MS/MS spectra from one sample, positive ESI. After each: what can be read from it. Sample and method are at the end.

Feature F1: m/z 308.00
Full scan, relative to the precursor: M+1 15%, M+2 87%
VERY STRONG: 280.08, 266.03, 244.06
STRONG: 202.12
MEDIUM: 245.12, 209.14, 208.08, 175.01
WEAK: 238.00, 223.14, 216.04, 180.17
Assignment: Reads as inorganic or metal-containing ion. A better scan would help confirm this. RT = 2.0 min Collision energy 35.

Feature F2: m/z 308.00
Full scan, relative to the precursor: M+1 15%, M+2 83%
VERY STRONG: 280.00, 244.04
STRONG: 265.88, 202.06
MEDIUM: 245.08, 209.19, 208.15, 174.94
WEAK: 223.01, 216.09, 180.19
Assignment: Reads as inorganic or metal-containing ion. A better scan would help confirm this. RT = 2.1 min Collision energy 35.

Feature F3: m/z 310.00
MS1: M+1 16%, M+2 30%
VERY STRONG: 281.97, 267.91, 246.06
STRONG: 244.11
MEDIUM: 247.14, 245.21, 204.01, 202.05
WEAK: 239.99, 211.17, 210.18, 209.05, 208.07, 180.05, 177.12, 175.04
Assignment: Reads as inorganic or metal-containing ion. A better scan would help confirm this. RT = 2.2 min Collision energy 35.

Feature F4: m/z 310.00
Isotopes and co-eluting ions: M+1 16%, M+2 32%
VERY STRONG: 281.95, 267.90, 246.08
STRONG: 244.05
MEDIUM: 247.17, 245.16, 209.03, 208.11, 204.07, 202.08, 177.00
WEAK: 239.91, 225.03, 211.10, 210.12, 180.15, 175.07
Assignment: Reads as inorganic or metal-containing ion. A better scan would help confirm this. RT = 2.2 min Collision energy 35.

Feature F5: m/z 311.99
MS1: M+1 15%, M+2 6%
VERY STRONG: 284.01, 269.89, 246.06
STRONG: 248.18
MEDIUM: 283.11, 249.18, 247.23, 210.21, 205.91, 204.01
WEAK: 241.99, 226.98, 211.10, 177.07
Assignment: Reads as inorganic or metal-containing ion. A better scan would help confirm this. RT = 2.2 min Collision energy 35.

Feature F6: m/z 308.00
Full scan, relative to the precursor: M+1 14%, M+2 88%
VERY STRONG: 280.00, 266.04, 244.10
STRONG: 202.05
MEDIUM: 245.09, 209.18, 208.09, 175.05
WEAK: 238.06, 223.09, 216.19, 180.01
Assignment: Reads as inorganic or metal-containing ion. A better scan would help confirm this. RT = 2.3 min Collision energy 35.

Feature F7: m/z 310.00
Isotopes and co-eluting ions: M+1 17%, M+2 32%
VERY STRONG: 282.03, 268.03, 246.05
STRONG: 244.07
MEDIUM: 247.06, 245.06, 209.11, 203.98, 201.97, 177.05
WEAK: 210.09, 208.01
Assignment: Reads as inorganic or metal-containing ion. A better scan would help confirm this. RT = 2.2 min Collision energy 35.

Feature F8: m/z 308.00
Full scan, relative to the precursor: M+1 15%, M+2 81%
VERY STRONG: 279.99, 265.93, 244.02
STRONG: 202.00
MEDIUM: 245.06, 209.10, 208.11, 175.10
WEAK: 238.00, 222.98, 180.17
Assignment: Reads as inorganic or metal-containing ion. A better scan would help confirm this. RT = 2.2 min Collision energy 35.

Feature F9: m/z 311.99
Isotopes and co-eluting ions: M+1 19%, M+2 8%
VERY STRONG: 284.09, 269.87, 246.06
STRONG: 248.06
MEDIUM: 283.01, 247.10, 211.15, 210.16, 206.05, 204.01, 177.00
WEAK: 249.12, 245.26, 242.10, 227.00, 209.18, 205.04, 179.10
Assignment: Reads as inorganic or metal-containing ion. A better scan would help confirm this. RT = 2.1 min Collision energy 35.

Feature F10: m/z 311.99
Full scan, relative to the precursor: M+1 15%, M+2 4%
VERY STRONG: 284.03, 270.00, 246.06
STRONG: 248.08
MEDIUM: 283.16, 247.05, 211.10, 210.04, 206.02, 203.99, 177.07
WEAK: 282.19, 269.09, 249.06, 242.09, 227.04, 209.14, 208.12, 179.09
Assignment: Reads as inorganic or metal-containing ion. A better scan would help confirm this. RT = 2.2 min Collision energy 35.

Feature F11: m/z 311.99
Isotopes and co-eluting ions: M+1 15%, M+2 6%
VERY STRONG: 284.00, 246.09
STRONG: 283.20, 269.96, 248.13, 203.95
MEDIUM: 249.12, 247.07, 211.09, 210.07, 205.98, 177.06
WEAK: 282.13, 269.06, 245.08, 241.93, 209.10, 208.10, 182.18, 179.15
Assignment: Reads as inorganic or metal-containing ion. A better scan would help confirm this. RT = 2.3 min Collision energy 35.

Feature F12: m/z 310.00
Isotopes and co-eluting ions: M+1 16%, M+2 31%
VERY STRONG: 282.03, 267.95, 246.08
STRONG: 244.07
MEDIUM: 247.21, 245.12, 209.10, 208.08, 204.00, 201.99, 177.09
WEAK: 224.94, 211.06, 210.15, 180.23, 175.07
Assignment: Reads as inorganic or metal-containing ion. A better scan would help confirm this. RT = 2.1 min Collision energy 35.

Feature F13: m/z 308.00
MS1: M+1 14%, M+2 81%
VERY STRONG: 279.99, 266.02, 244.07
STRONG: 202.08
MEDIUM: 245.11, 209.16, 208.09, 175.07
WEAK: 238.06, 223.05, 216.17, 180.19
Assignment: Reads as inorganic or metal-containing ion. A better scan would help confirm this. RT = 2.2 min Collision energy 35.

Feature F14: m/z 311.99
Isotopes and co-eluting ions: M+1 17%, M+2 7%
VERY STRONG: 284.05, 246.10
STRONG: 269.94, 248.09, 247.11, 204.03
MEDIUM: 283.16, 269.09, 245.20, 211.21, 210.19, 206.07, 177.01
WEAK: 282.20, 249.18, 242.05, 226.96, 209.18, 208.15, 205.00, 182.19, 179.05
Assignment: Reads as inorganic or metal-containing ion. A better scan would help confirm this. RT = 2.1 min Collision energy 35.

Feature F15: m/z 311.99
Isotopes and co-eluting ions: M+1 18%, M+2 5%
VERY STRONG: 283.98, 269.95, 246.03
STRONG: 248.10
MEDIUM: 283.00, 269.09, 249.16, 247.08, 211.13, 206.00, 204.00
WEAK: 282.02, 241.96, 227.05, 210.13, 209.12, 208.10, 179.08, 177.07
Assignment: Reads as inorganic or metal-containing ion. A better scan would help confirm this. RT = 2.2 min Collision energy 35.

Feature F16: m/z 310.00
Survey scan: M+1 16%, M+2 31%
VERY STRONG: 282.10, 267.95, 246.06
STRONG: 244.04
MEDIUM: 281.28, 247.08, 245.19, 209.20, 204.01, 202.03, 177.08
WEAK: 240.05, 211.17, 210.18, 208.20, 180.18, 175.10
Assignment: Reads as inorganic or metal-containing ion. A better scan would help confirm this. RT = 2.1 min Collision energy 35.

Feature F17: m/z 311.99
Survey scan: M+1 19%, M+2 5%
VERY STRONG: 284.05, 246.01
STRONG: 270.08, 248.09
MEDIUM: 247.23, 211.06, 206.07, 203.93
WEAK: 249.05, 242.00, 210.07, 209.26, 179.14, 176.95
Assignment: Reads as inorganic or metal-containing ion. A better scan would help confirm this. RT = 2.1 min Collision energy 35.

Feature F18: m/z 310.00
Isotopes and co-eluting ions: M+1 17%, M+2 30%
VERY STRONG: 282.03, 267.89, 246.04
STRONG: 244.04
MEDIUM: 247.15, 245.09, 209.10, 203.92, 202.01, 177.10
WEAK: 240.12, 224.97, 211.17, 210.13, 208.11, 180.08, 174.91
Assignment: Reads as inorganic or metal-containing ion. A better scan would help confirm this. RT = 2.1 min Collision energy 35.

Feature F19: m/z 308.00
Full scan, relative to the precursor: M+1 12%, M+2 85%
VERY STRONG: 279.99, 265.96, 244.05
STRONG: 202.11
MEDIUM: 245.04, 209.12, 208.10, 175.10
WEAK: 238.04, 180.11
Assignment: Reads as inorganic or metal-containing ion. A better scan would help confirm this. RT = 2.1 min Collision energy 35.

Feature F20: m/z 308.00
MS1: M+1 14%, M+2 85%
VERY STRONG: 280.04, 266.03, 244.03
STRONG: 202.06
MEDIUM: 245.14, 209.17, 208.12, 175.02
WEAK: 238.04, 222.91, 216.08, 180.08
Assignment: Reads as inorganic or metal-containing ion. A better scan would help confirm this. RT = 2.1 min Collision energy 35.

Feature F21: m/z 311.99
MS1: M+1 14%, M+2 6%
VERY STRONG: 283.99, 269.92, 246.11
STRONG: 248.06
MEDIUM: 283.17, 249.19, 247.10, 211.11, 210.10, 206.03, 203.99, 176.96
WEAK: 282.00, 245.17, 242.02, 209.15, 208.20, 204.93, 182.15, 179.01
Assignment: Reads as inorganic or metal-containing ion. A better scan would help confirm this. RT = 2.2 min Collision energy 35.

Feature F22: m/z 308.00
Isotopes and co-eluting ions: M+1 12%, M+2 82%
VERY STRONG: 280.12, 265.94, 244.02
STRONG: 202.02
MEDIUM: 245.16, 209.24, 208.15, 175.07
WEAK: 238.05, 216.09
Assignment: Reads as inorganic or metal-containing ion. A better scan would help confirm this. RT = 2.2 min Collision energy 35.

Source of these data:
Species named by the depositors: Brassica oleracea var. capitata
Instrument: LTQ-FT (Thermo Fisher Scientific)
This injection: tissue: leaf; cultivar: Teruyoshi; organism: Brassica oleracea var. capitata
Dataset: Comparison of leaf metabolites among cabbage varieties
